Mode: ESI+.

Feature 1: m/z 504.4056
strong (>30%): 100.1135 [C6H14N+] 504.4068 [precursor]
medium (5-30%): 83.0873 391.2928 405.2606 469.3791
weak (<5%): 88.1108 265.2504 324.2267 329.2478 [C22H33O2+] 357.2439 444.3126 469.3500 487.3411
Assignment: Tentative composition C31H54NO4+. This scan alone may not settle the call. Eluted at 256 s.

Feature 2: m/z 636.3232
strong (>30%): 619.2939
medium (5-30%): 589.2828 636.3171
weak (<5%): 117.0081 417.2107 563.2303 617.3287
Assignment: Formula candidates: C35H46N3O8+ (94% of fragment height). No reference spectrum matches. Eluted at 256 s.

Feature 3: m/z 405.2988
strong (>30%): 149.0235 [C8H5O3+] 405.2998 [precursor]
medium (5-30%): 57.0733 71.0863 [C5H11+] 127.1512 240.9144 261.1476 [C16H21O3+] 279.1523 345.0833 346.1630
weak (<5%): 85.1019 [C6H13+] 113.1308 306.1850 322.1985
Assignment: C25H41O4+; most likely C25H40O4 as [M+H]+. No structure assigned. Eluted at 259 s.
Ranked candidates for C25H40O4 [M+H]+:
- 2-(15-methylhexadecoxycarbonyl)benzoic acid, CC(C)CCCCCCCCCCCCCCOC(=O)c1ccccc1C(=O)O 0.08
- CC(C)CCCCCCOC(=O)c1ccccc1C(=O)OCCCCCC(C)C 0.06
- 2-(14-methylhexadecoxycarbonyl)benzoic acid, CCC(C)CCCCCCCCCCCCCOC(=O)c1ccccc1C(=O)O 0.06
- 1-O-ethyl 2-O-pentadecyl benzene-1,2-dicarboxylate, CCCCCCCCCCCCCCCOC(=O)c1ccccc1C(=O)OCC 0.03
- other 0.77

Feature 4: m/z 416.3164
strong (>30%): 88.1136 135.0807 [C9H11O+] 343.2253 [C22H31O3+ (C4H11N lost)] 416.3138 [precursor]
medium (5-30%): 88.0756 [C4H10NO+] 100.1116 [C6H14N+] 191.1418 193.1218 [C12H17O2+] 247.2083 249.1835 287.1643 [C18H23O3+] 299.1741 399.2581 399.3359
Assignment: Ion formula C26H42NO3+; adduct and structure open. This scan alone may not settle the call. Eluted at 259 s.

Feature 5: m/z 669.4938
strong (>30%): 669.4919 [precursor]
medium (5-30%): 486.4289 610.4203 [C32H62NNaO6P+ (C3H9N lost)]
weak (<5%): 59.0640 146.9817 446.4414 570.3355 608.1852
Assignment: Tentatively the lipid SM 30:1;O2 (C35H71N2O6P, [M+Na]+). Eluted at 260 s.

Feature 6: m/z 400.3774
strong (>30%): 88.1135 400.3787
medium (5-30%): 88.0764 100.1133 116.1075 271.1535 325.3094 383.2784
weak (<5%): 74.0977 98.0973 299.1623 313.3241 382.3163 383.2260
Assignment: C24H50NO3+; most likely C24H49NO3 as [M+H]+. No structure assigned. Eluted at 261 s.

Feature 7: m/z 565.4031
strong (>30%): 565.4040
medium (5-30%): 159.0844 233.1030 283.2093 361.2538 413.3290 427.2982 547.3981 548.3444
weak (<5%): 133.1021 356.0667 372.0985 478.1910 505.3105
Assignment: Neutral losses: H2O to 547.3981. Low-mass fragments fit 133.1021 C10H13+. Formula: undetermined. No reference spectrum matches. Eluted at 262 s.

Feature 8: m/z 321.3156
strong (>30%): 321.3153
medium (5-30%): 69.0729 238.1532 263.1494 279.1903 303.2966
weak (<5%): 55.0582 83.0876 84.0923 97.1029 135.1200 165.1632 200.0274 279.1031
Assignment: Ion formula C22H41O+; adduct and structure open. This scan alone may not settle the call. Eluted at 268 s.

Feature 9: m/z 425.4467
strong (>30%): 88.0770 [C4H10NO+] 88.1134 [C5H14N+]
medium (5-30%): 425.4520 [precursor]
weak (<5%): 59.0561 70.0685 100.1123 240.1539 284.1505 326.2778 326.2936 407.2546
Assignment: Tentative composition C27H57N2O+. Eluted at 269 s.

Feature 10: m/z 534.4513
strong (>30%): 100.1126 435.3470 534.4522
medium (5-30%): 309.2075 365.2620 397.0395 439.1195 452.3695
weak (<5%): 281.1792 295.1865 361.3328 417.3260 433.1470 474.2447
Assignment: Formula candidates: C33H60NO4+ (55% of fragment height). Assuming C33H60NO4+: peaks explained: 435.3470 C27H47O4+, 309.2075 C18H29O4+. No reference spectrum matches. Eluted at 269 s.

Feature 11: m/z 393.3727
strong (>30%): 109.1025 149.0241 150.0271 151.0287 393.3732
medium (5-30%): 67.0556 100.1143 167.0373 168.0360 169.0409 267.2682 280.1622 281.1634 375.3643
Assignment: Low-mass fragments fit 109.1025 C8H13+. Formula: undetermined. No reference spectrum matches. Eluted at 271 s.

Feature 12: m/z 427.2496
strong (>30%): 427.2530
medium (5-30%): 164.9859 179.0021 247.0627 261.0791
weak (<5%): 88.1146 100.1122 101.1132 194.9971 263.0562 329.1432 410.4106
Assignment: Low-mass fragments fit 100.1122 C6H14N+. Formula candidates: C26H36ClN2O+ (73% of fragment height). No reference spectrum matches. Eluted at 271 s.

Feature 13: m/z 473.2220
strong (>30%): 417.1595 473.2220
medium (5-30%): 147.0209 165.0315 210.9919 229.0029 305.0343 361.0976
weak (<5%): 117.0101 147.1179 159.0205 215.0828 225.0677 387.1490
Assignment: Neutral losses: C4H8 to 417.1595. Formula candidates: C23H39O6P2+ (97% of fragment height). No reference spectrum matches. Eluted at 272 s.

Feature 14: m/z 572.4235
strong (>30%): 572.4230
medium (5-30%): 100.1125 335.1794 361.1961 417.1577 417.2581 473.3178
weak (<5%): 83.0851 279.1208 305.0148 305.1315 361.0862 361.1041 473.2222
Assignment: Low-mass fragments fit 100.1125 C6H14N+, 83.0851 C6H11+. Formula: undetermined. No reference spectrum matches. Eluted at 276 s.

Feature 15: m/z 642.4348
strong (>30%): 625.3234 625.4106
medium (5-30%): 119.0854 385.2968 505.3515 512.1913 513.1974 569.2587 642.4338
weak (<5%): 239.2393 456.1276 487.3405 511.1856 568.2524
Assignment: Neutral losses: NH3 to 625.4106. Low-mass fragments fit 119.0854 C9H11+. Formula: undetermined. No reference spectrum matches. Eluted at 277 s.

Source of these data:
Source: Homo sapiens
Clinical group: scleroderma, low risk of PAH
Method: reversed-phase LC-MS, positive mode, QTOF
Treatment: rest
Material: plasma
Title: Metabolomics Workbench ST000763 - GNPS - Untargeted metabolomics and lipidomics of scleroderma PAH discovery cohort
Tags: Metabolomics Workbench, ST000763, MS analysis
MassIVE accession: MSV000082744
